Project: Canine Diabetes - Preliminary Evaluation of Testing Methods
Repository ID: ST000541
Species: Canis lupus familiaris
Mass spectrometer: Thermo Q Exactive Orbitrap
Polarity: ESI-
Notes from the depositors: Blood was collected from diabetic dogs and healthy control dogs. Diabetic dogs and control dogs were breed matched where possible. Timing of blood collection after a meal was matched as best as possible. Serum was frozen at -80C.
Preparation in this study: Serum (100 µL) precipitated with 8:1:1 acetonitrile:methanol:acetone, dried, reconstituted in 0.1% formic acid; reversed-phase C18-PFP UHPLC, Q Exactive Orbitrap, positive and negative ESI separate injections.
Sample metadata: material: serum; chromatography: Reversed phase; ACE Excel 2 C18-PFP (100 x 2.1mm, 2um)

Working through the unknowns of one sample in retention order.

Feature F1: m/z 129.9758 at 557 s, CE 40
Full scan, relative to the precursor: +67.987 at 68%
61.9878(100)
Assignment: Likely inorganic or metal-containing ion. Confidence 0.65.

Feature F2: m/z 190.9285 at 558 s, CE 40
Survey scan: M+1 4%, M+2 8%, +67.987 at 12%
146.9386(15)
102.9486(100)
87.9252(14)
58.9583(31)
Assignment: Likely inorganic or metal-containing ion. Confidence 0.80.

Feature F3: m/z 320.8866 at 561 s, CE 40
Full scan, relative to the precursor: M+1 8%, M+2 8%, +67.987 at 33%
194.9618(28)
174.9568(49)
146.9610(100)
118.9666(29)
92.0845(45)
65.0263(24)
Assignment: Likely inorganic or metal-containing ion. Confidence 0.80.
